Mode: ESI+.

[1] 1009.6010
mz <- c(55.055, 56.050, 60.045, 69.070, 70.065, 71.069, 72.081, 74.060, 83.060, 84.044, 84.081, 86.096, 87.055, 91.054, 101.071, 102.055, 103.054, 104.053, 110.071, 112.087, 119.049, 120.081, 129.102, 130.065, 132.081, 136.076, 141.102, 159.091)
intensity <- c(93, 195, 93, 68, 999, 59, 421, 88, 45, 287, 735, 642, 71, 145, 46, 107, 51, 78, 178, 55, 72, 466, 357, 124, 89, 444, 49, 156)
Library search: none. Formula: undetermined. Low-mass fragments fit 159.091 C10H11N2+, 136.076 C8H10NO+, 132.081 C9H10N+, 130.065 C9H8N+, 129.102 C6H13N2O+, 120.081 C8H10N+, 112.087 C5H10N3+, 110.071 C5H8N3+, 103.054 C8H7+, 102.055 C4H8NO2+, 91.054 C7H7+, 87.055 C3H7N2O+, 86.096 C5H12N+, 84.081 C5H10N+, 84.044 C4H6NO+, 74.060 C3H8NO+, 72.081 C4H10N+, 70.065 C4H8N+, 69.070 C5H9+, 60.045 C2H6NO+, 56.050 C3H6N+, 55.055 C4H7+. Possible markers: 159.091 (tryptophan immonium), 136.076 (tyrosine immonium), 120.081 (phenylalanine immonium). Elutes at 335 s.

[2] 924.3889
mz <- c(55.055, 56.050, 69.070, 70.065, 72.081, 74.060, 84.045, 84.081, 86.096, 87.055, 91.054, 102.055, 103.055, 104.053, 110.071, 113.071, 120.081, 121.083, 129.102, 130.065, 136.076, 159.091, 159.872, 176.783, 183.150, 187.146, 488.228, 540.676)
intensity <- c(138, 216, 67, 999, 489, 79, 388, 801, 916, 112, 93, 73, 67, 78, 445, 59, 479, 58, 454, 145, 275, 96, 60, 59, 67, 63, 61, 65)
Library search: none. Formula: undetermined. Low-mass fragments fit 159.091 C10H11N2+, 136.076 C8H10NO+, 130.065 C9H8N+, 129.102 C6H13N2O+, 120.081 C8H10N+, 113.071 C5H9N2O+, 110.071 C5H8N3+, 103.055 C8H7+, 102.055 C4H8NO2+, 91.054 C7H7+, 87.055 C3H7N2O+, 86.096 C5H12N+, 84.081 C5H10N+, 84.045 C4H6NO+, 74.060 C3H8NO+, 72.081 C4H10N+, 70.065 C4H8N+, 69.070 C5H9+, 56.050 C3H6N+, 55.055 C4H7+. Possible markers: 136.076 (tyrosine immonium), 120.081 (phenylalanine immonium), 110.071 (histidine immonium). Elutes at 338 s.

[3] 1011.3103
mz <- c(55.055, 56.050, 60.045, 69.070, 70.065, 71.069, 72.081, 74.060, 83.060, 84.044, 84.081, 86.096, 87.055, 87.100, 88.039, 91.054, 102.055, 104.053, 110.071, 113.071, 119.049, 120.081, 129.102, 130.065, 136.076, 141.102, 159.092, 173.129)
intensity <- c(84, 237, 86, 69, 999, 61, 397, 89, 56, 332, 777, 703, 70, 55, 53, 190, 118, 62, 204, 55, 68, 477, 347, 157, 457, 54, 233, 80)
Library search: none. Formula: undetermined. Low-mass fragments fit 159.092 C10H11N2+, 141.102 C7H13N2O+, 136.076 C8H10NO+, 130.065 C9H8N+, 129.102 C6H13N2O+, 120.081 C8H10N+, 113.071 C5H9N2O+, 110.071 C5H8N3+, 102.055 C4H8NO2+, 91.054 C7H7+, 88.039 C3H6NO2+, 87.055 C3H7N2O+, 86.096 C5H12N+, 84.081 C5H10N+, 84.044 C4H6NO+, 83.060 C4H7N2+, 74.060 C3H8NO+, 72.081 C4H10N+, 70.065 C4H8N+, 69.070 C5H9+, 60.045 C2H6NO+, 56.050 C3H6N+, 55.055 C4H7+. Possible markers: 159.092 (tryptophan immonium), 136.076 (tyrosine immonium), 130.065 (indole methylene). Elutes at 339 s.

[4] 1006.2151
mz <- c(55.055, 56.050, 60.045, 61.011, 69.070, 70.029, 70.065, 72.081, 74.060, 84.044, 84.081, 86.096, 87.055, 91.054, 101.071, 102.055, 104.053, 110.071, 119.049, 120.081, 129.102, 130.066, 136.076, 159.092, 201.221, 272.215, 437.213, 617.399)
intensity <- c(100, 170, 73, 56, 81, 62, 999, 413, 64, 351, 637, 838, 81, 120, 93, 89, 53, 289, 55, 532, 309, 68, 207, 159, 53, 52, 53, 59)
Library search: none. Formula: undetermined. Low-mass fragments fit 159.092 C10H11N2+, 136.076 C8H10NO+, 130.066 C9H8N+, 129.102 C6H13N2O+, 120.081 C8H10N+, 110.071 C5H8N3+, 102.055 C4H8NO2+, 101.071 C4H9N2O+, 91.054 C7H7+, 87.055 C3H7N2O+, 86.096 C5H12N+, 84.081 C5H10N+, 84.044 C4H6NO+, 74.060 C3H8NO+, 72.081 C4H10N+, 70.065 C4H8N+, 70.029 C3H4NO+, 69.070 C5H9+, 60.045 C2H6NO+, 56.050 C3H6N+, 55.055 C4H7+. Possible markers: 159.092 (tryptophan immonium), 136.076 (tyrosine immonium), 120.081 (phenylalanine immonium). Elutes at 340 s.

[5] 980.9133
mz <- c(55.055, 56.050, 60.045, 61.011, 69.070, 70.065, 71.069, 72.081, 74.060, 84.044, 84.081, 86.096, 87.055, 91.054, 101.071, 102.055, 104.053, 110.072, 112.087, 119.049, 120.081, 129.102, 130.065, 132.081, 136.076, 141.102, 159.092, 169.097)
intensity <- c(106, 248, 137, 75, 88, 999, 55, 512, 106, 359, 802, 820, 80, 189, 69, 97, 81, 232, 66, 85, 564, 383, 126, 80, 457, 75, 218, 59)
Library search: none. Formula: undetermined. Low-mass fragments fit 169.097 C8H13N2O2+, 159.092 C10H11N2+, 141.102 C7H13N2O+, 136.076 C8H10NO+, 132.081 C9H10N+, 130.065 C9H8N+, 129.102 C6H13N2O+, 120.081 C8H10N+, 112.087 C5H10N3+, 110.072 C5H8N3+, 102.055 C4H8NO2+, 101.071 C4H9N2O+, 91.054 C7H7+, 87.055 C3H7N2O+, 86.096 C5H12N+, 84.081 C5H10N+, 84.044 C4H6NO+, 74.060 C3H8NO+, 72.081 C4H10N+, 70.065 C4H8N+, 69.070 C5H9+, 60.045 C2H6NO+, 56.050 C3H6N+, 55.055 C4H7+. Possible markers: 159.092 (tryptophan immonium), 136.076 (tyrosine immonium), 120.081 (phenylalanine immonium). Elutes at 341 s.

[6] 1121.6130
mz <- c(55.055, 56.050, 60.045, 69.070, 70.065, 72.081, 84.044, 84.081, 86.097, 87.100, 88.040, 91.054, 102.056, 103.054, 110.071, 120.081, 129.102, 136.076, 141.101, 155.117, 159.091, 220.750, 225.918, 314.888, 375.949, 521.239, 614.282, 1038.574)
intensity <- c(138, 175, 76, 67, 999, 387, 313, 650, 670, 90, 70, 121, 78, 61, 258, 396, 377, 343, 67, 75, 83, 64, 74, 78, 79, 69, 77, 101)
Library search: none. Formula: undetermined. Low-mass fragments fit 159.091 C10H11N2+, 136.076 C8H10NO+, 129.102 C6H13N2O+, 120.081 C8H10N+, 110.071 C5H8N3+, 103.054 C8H7+, 102.056 C4H8NO2+, 91.054 C7H7+, 88.040 C3H6NO2+, 86.097 C5H12N+, 84.081 C5H10N+, 84.044 C4H6NO+, 72.081 C4H10N+, 70.065 C4H8N+, 69.070 C5H9+, 60.045 C2H6NO+, 56.050 C3H6N+, 55.055 C4H7+. Possible markers: 136.076 (tyrosine immonium), 120.081 (phenylalanine immonium), 110.071 (histidine immonium). Elutes at 342 s.

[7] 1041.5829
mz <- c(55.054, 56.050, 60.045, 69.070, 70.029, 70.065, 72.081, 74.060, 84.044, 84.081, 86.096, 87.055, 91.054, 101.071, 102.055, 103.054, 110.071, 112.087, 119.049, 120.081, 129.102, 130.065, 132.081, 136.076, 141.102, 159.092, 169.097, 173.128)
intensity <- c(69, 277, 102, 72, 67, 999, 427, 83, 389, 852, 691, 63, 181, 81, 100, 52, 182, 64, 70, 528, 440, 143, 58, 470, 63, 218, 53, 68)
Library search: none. Formula: undetermined. Low-mass fragments fit 169.097 C8H13N2O2+, 159.092 C10H11N2+, 141.102 C7H13N2O+, 136.076 C8H10NO+, 132.081 C9H10N+, 130.065 C9H8N+, 129.102 C6H13N2O+, 120.081 C8H10N+, 112.087 C5H10N3+, 110.071 C5H8N3+, 103.054 C8H7+, 102.055 C4H8NO2+, 101.071 C4H9N2O+, 91.054 C7H7+, 87.055 C3H7N2O+, 86.096 C5H12N+, 84.081 C5H10N+, 84.044 C4H6NO+, 74.060 C3H8NO+, 72.081 C4H10N+, 70.065 C4H8N+, 70.029 C3H4NO+, 69.070 C5H9+, 60.045 C2H6NO+, 56.050 C3H6N+, 55.054 C4H7+. Possible markers: 159.092 (tryptophan immonium), 136.076 (tyrosine immonium), 120.081 (phenylalanine immonium). Elutes at 342 s.

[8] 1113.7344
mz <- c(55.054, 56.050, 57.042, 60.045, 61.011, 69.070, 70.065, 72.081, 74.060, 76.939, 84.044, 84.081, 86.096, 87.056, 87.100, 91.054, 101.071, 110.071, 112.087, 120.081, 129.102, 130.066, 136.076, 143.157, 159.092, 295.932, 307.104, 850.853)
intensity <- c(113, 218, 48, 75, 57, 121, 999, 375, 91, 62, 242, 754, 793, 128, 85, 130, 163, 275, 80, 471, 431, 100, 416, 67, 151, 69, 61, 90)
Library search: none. Formula: undetermined. Low-mass fragments fit 159.092 C10H11N2+, 136.076 C8H10NO+, 130.066 C9H8N+, 129.102 C6H13N2O+, 120.081 C8H10N+, 112.087 C5H10N3+, 110.071 C5H8N3+, 101.071 C4H9N2O+, 91.054 C7H7+, 87.056 C3H7N2O+, 86.096 C5H12N+, 84.081 C5H10N+, 84.044 C4H6NO+, 74.060 C3H8NO+, 72.081 C4H10N+, 70.065 C4H8N+, 69.070 C5H9+, 60.045 C2H6NO+, 56.050 C3H6N+, 55.054 C4H7+. Possible markers: 159.092 (tryptophan immonium), 136.076 (tyrosine immonium), 120.081 (phenylalanine immonium). Elutes at 343 s.

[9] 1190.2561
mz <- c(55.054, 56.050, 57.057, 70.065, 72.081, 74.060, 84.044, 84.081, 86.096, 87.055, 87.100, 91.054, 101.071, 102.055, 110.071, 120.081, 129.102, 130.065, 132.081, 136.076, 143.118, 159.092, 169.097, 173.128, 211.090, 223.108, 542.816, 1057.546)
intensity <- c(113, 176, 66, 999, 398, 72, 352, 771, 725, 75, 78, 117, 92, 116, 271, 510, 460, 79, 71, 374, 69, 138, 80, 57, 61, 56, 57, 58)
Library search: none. Formula: undetermined. Low-mass fragments fit 169.097 C8H13N2O2+, 159.092 C10H11N2+, 136.076 C8H10NO+, 132.081 C9H10N+, 130.065 C9H8N+, 129.102 C6H13N2O+, 120.081 C8H10N+, 110.071 C5H8N3+, 102.055 C4H8NO2+, 101.071 C4H9N2O+, 91.054 C7H7+, 87.055 C3H7N2O+, 86.096 C5H12N+, 84.081 C5H10N+, 84.044 C4H6NO+, 74.060 C3H8NO+, 72.081 C4H10N+, 70.065 C4H8N+, 56.050 C3H6N+, 55.054 C4H7+. Possible markers: 136.076 (tyrosine immonium), 120.081 (phenylalanine immonium), 110.071 (histidine immonium). Elutes at 343 s.

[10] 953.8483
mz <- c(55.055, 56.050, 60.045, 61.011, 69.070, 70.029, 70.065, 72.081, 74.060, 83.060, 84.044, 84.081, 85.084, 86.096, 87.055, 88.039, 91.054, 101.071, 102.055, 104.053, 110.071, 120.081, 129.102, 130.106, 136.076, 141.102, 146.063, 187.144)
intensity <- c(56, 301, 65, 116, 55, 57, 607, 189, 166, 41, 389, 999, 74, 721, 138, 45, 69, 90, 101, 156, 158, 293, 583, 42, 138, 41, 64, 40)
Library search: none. Formula: undetermined. Low-mass fragments fit 136.076 C8H10NO+, 129.102 C6H13N2O+, 120.081 C8H10N+, 110.071 C5H8N3+, 102.055 C4H8NO2+, 101.071 C4H9N2O+, 91.054 C7H7+, 87.055 C3H7N2O+, 86.096 C5H12N+, 84.081 C5H10N+, 84.044 C4H6NO+, 74.060 C3H8NO+, 72.081 C4H10N+, 70.065 C4H8N+, 70.029 C3H4NO+, 69.070 C5H9+, 60.045 C2H6NO+, 56.050 C3H6N+, 55.055 C4H7+. Possible markers: 120.081 (phenylalanine immonium), 110.071 (histidine immonium), 86.096 (leucine or isoleucine immonium). Elutes at 344 s.

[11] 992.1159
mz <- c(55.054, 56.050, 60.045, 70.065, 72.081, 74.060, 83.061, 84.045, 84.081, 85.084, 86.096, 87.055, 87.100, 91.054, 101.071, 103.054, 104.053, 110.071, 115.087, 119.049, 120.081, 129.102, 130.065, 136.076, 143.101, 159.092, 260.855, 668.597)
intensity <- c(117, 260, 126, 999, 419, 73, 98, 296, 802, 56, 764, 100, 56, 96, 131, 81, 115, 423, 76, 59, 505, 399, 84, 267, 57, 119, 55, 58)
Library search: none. Formula: undetermined. Low-mass fragments fit 159.092 C10H11N2+, 136.076 C8H10NO+, 130.065 C9H8N+, 129.102 C6H13N2O+, 120.081 C8H10N+, 110.071 C5H8N3+, 103.054 C8H7+, 101.071 C4H9N2O+, 91.054 C7H7+, 87.055 C3H7N2O+, 86.096 C5H12N+, 84.081 C5H10N+, 84.045 C4H6NO+, 83.061 C4H7N2+, 74.060 C3H8NO+, 72.081 C4H10N+, 70.065 C4H8N+, 60.045 C2H6NO+, 56.050 C3H6N+, 55.054 C4H7+. Possible markers: 136.076 (tyrosine immonium), 120.081 (phenylalanine immonium), 110.071 (histidine immonium). Elutes at 344 s.

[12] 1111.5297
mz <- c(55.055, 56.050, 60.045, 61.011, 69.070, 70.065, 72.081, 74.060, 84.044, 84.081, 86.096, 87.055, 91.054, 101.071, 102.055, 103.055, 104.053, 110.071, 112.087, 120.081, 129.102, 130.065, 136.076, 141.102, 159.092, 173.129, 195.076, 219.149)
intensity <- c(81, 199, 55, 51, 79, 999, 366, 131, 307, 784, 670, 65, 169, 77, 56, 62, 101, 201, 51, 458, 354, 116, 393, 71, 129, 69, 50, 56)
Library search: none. Formula: undetermined. Low-mass fragments fit 173.129 C8H17N2O2+, 159.092 C10H11N2+, 141.102 C7H13N2O+, 136.076 C8H10NO+, 130.065 C9H8N+, 129.102 C6H13N2O+, 120.081 C8H10N+, 110.071 C5H8N3+, 103.055 C8H7+, 102.055 C4H8NO2+, 101.071 C4H9N2O+, 91.054 C7H7+, 87.055 C3H7N2O+, 86.096 C5H12N+, 84.081 C5H10N+, 84.044 C4H6NO+, 74.060 C3H8NO+, 72.081 C4H10N+, 70.065 C4H8N+, 69.070 C5H9+, 60.045 C2H6NO+, 56.050 C3H6N+, 55.055 C4H7+. Possible markers: 136.076 (tyrosine immonium), 120.081 (phenylalanine immonium), 110.071 (histidine immonium). Elutes at 347 s.

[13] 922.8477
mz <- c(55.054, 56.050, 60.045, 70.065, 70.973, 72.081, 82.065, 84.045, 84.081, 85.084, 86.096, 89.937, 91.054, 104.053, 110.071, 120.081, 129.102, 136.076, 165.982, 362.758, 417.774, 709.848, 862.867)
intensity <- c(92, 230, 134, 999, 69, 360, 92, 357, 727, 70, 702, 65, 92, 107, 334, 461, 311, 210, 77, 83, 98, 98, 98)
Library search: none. Formula: undetermined. Low-mass fragments fit 136.076 C8H10NO+, 129.102 C6H13N2O+, 120.081 C8H10N+, 110.071 C5H8N3+, 91.054 C7H7+, 86.096 C5H12N+, 84.081 C5H10N+, 84.045 C4H6NO+, 82.065 C5H8N+, 72.081 C4H10N+, 70.065 C4H8N+, 60.045 C2H6NO+, 56.050 C3H6N+, 55.054 C4H7+. Possible markers: 136.076 (tyrosine immonium), 120.081 (phenylalanine immonium), 110.071 (histidine immonium). Elutes at 347 s.

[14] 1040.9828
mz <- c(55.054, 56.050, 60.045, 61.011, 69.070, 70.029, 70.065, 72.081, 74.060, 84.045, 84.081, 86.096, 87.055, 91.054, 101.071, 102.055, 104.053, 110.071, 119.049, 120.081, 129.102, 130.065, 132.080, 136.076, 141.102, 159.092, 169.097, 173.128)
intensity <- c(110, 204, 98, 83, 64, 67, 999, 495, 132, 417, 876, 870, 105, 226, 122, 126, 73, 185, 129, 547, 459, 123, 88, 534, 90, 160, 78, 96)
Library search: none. Formula: undetermined. Low-mass fragments fit 169.097 C8H13N2O2+, 159.092 C10H11N2+, 141.102 C7H13N2O+, 136.076 C8H10NO+, 132.080 C9H10N+, 130.065 C9H8N+, 129.102 C6H13N2O+, 120.081 C8H10N+, 110.071 C5H8N3+, 102.055 C4H8NO2+, 101.071 C4H9N2O+, 91.054 C7H7+, 87.055 C3H7N2O+, 86.096 C5H12N+, 84.081 C5H10N+, 84.045 C4H6NO+, 74.060 C3H8NO+, 72.081 C4H10N+, 70.065 C4H8N+, 70.029 C3H4NO+, 69.070 C5H9+, 60.045 C2H6NO+, 56.050 C3H6N+, 55.054 C4H7+. Possible markers: 159.092 (tryptophan immonium), 136.076 (tyrosine immonium), 120.081 (phenylalanine immonium). Elutes at 349 s.

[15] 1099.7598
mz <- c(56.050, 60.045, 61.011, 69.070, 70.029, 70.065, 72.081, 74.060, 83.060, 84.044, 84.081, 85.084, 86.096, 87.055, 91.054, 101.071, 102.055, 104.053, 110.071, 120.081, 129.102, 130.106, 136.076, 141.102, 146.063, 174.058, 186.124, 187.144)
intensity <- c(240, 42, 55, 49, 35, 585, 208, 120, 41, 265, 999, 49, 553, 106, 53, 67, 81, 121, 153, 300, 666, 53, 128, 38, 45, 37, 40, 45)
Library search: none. Formula: undetermined. Low-mass fragments fit 136.076 C8H10NO+, 129.102 C6H13N2O+, 120.081 C8H10N+, 110.071 C5H8N3+, 102.055 C4H8NO2+, 101.071 C4H9N2O+, 91.054 C7H7+, 87.055 C3H7N2O+, 86.096 C5H12N+, 84.081 C5H10N+, 84.044 C4H6NO+, 74.060 C3H8NO+, 72.081 C4H10N+, 70.065 C4H8N+, 56.050 C3H6N+. Possible markers: 120.081 (phenylalanine immonium), 110.071 (histidine immonium), 86.096 (leucine or isoleucine immonium). Elutes at 349 s.

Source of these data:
Source: Mus musculus
Instrument: Q Exactive
Material: feces
Method: Q Exactive
Strain: C57BL/6J
Title: Hyperglycemic Gut Antibiotic Resilience
Tags: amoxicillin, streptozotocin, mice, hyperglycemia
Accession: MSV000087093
